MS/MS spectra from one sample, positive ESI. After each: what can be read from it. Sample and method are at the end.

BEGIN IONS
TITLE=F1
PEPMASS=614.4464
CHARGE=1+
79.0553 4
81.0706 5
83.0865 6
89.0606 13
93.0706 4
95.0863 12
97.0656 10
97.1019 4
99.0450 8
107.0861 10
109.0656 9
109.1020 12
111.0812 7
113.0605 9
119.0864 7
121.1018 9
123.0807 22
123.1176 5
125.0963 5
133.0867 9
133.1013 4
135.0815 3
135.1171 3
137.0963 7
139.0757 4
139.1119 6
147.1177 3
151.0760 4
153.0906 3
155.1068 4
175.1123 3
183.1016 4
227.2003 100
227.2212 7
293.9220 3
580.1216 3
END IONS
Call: Tentatively CCCCCCCCCCCC(=O)OCCOCCOCCOCCOCCOCCOCCOCCOCCO or a related isomer (C30H60O11, [M+NH4]+). Retention 635 s.
Candidates for C30H60O11 [M+NH4]+, with the chance of each: 57% CCCCCCCCCCCC(=O)OCCOCCOCCOCCOCCOCCOCCOCCOCCO; 43% none of these
Peak formulas, by exact mass: 227.2003 = C14H27O2+; 183.1016 = C10H15O3+; 155.1068 = C9H15O2+; 139.1119 = C9H15O+; 137.0963 = C9H13O+; 133.1013 = C10H13+; 133.0867 = C6H13O3+; 125.0963 = C8H13O+; 123.1176 = C9H15+; 121.1018 = C9H13+; 119.0864 = C9H11+; 113.0605 = C6H9O2+; 111.0812 = C7H11O+; 109.1020 = C8H13+; 109.0656 = C7H9O+; 107.0861 = C8H11+; 99.0450 = C5H7O2+; 97.0656 = C6H9O+; 95.0863 = C7H11+; 93.0706 = C7H9+; 89.0606 = C4H9O2+; 83.0865 = C6H11+; 81.0706 = C6H9+; 79.0553 = C6H7+

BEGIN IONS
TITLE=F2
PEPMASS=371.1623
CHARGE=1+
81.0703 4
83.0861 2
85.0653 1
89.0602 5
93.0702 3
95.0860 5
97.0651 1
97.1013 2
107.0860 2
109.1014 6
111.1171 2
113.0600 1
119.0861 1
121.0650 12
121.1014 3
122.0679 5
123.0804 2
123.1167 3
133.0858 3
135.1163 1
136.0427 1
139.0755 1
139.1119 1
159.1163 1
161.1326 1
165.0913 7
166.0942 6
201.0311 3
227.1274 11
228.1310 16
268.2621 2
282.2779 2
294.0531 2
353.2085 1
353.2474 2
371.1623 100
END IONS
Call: Fragments with one fitting formula: 161.1326 C12H17+, 139.1119 C9H15O+, 123.1167 C9H15+, 121.1014 C9H13+, 121.0650 C8H9O+, 119.0861 C9H11+, 113.0600 C6H9O2+, 111.1171 C8H15+, 109.1014 C8H13+, 107.0860 C8H11+, 97.1013 C7H13+, 97.0651 C6H9O+, 95.0860 C7H11+, 93.0702 C7H9+, 89.0602 C4H9O2+, 85.0653 C5H9O+, 83.0861 C6H11+, 81.0703 C6H9+. Often a marker: 89.0602 (polyethylene glycol unit); isomers are possible. Retention 636 s.

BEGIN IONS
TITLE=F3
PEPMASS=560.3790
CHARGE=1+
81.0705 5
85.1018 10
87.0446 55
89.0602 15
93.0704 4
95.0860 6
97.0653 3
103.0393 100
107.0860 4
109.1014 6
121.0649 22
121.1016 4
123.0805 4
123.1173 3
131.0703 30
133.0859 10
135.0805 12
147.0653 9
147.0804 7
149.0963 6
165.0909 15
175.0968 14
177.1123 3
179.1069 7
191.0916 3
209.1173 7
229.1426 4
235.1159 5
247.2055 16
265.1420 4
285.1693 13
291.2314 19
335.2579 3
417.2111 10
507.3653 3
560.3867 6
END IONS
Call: Tentatively CCCCCCCCCc1ccc(OCCOCCOCCOCCOCCOCCOCC(=O)O)cc1 or a related isomer (C29H50O9, [M+NH4]+). Retention 636 s.
Candidates for C29H50O9 [M+NH4]+, with the chance of each: 36% CCCCCCCCCc1ccc(OCCOCCOCCOCCOCCOCCOCC(=O)O)cc1; 8% CCC(C)CCC(CC)c1ccc(OCCOCCOCCOCCOCCOCCOCC(=O)O)cc1; 56% none of these
Peak formulas, by exact mass: 560.3867 = precursor; 247.2055 = C17H27O+; 209.1173 = C12H17O3+; 179.1069 = C11H15O2+; 175.0968 = C8H15O4+; 165.0909 = C10H13O2+; 149.0963 = C10H13O+; 147.0804 = C10H11O+; 147.0653 = C6H11O4+; 135.0805 = C9H11O+; 133.0859 = C6H13O3+; 131.0703 = C6H11O3+; 121.1016 = C9H13+; 121.0649 = C8H9O+; 109.1014 = C8H13+; 103.0393 = C4H7O3+; 95.0860 = C7H11+; 93.0704 = C7H9+; 89.0602 = C4H9O2+; 87.0446 = C4H7O2+; 85.1018 = C6H13+; 81.0705 = C6H9+

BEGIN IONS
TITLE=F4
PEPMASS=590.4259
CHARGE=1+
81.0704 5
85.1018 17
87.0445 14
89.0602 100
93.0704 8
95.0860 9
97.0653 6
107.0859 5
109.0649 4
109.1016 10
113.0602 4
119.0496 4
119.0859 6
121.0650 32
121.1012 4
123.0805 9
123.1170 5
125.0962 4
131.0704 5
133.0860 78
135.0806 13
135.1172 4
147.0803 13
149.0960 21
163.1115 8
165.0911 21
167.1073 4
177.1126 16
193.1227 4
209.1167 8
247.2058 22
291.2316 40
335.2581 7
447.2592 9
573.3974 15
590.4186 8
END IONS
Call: Tentatively CCCCCCCCCc1ccc(OCCOCCOCCOCCOCCOCCOCCOCCO)cc1 or a related isomer (C31H56O9, [M+NH4]+). Likely class: Phenol ethers. Retention 639 s.
Candidates for C31H56O9 [M+NH4]+, with the chance of each: 30% CCCCCCCCCc1ccc(OCCOCCOCCOCCOCCOCCOCCOCCO)cc1; 20% CCCCCCC(C)(C)c1ccc(OCCOCCOCCOCCOCCOCCOCCOCCO)cc1; 50% none of these
Peak formulas, by exact mass: 447.2592 = C22H39O9+ (C9H21N lost); 291.2316 = C19H31O2+; 247.2058 = C17H27O+; 165.0911 = C10H13O2+; 163.1115 = C11H15O+; 149.0960 = C10H13O+; 147.0803 = C10H11O+; 135.0806 = C9H11O+; 131.0704 = C6H11O3+; 123.1170 = C9H15+; 121.1012 = C9H13+; 121.0650 = C8H9O+; 119.0859 = C9H11+; 113.0602 = C6H9O2+; 109.1016 = C8H13+; 109.0649 = C7H9O+; 107.0859 = C8H11+; 97.0653 = C6H9O+; 95.0860 = C7H11+; 93.0704 = C7H9+; 87.0445 = C4H7O2+; 85.1018 = C6H13+; 81.0704 = C6H9+

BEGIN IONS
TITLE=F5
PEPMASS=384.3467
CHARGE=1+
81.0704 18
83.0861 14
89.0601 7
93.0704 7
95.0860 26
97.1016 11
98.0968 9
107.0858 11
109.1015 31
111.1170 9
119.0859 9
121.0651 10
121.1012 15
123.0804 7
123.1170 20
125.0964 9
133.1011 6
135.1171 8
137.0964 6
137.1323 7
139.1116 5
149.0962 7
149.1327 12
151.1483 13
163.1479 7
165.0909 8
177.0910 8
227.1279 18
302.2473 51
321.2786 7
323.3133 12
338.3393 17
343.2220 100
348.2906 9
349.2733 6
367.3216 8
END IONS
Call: The ion is C23H46NO3+. Retention 645 s.

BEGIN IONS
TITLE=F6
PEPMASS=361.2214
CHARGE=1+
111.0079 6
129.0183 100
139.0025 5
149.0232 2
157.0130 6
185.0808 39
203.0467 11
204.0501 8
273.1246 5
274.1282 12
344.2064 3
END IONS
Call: [M+H]+ of C18H32O7, probably Tributyl citrate, CCCCOC(=O)CC(O)(CC(=O)OCCCC)C(=O)OCCCC. Retention 646 s.
Candidates for C18H32O7 [M+H]+, with the chance of each: 80% Tributyl citrate, CCCCOC(=O)CC(O)(CC(=O)OCCCC)C(=O)OCCCC; 5% tris(2-methylpropyl) 2-hydroxypropane-1,2,3-tricarboxylate, CC(C)COC(=O)CC(O)(CC(=O)OCC(C)C)C(=O)OCC(C)C; 15% none of these
Peak formulas, by exact mass: 185.0808 = C9H13O4+ (C9H20O3 lost); 157.0130 = C6H5O5+; 129.0183 = C5H5O4+; 111.0079 = C5H3O3+

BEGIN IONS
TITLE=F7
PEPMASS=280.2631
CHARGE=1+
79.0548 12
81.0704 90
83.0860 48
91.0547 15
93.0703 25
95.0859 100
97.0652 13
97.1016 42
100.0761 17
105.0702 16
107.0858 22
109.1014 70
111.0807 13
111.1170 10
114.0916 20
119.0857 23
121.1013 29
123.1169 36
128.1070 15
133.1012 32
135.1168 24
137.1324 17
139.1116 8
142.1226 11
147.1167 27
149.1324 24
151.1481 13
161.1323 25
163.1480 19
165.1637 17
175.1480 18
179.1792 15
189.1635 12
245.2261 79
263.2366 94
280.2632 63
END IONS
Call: Likely the lipid FA 18:2 amide (C18H33NO, [M+H]+). Retention 653 s.
Peak formulas, by exact mass: 280.2632 = precursor; 263.2366 = C18H31O+ (NH3 lost); 245.2261 = C18H29+ (H2O + NH3 lost); 179.1792 = C13H23+ (C5H11NO lost); 165.1637 = C12H21+ (C6H13NO lost); 163.1480 = C12H19+ (C6H15NO lost); 151.1481 = C11H19+ (C7H15NO lost); 149.1324 = C11H17+ (C7H17NO lost); 147.1167 = C11H15+ (C7H19NO lost); 142.1226 = C8H16NO+ (C10H18 lost); 139.1116 = C9H15O+ (C9H19N lost); 137.1324 = C10H17+ (C8H17NO lost); 135.1168 = C10H15+ (C8H19NO lost); 133.1012 = C10H13+ (C8H21NO lost); 128.1070 = C7H14NO+ (C11H20 lost); 123.1169 = C9H15+ (C9H19NO lost); 121.1013 = C9H13+ (C9H21NO lost); 119.0857 = C9H11+ (C9H23NO lost); 114.0916 = C6H12NO+ (C12H22 lost); 111.1170 = C8H15+ (C10H19NO lost); 111.0807 = C7H11O+ (C11H23N lost); 109.1014 = C8H13+ (C10H21NO lost); 107.0858 = C8H11+ (C10H23NO lost); 105.0702 = C8H9+ (C10H25NO lost); 100.0761 = C5H10NO+ (C13H24 lost); 97.1016 = C7H13+ (C11H21NO lost); 97.0652 = C6H9O+ (C12H25N lost); 95.0859 = C7H11+ (C11H23NO lost); 93.0703 = C7H9+ (C11H25NO lost); 91.0547 = C7H7+ (C11H27NO lost); 83.0860 = C6H11+ (C12H23NO lost); 81.0704 = C6H9+ (C12H25NO lost); 79.0548 = C6H7+

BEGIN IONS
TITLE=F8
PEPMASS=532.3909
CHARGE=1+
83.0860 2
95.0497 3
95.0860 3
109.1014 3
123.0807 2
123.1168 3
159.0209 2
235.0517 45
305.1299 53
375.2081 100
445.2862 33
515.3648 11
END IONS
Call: Ranked ion formulas (unconfirmed): C32H55NO3P+, score 0.13; C34H50N3O2+, score 0.09. Retention 655 s.

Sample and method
Instrument: Q Exactive
Sample metadata: run type: blank
Title: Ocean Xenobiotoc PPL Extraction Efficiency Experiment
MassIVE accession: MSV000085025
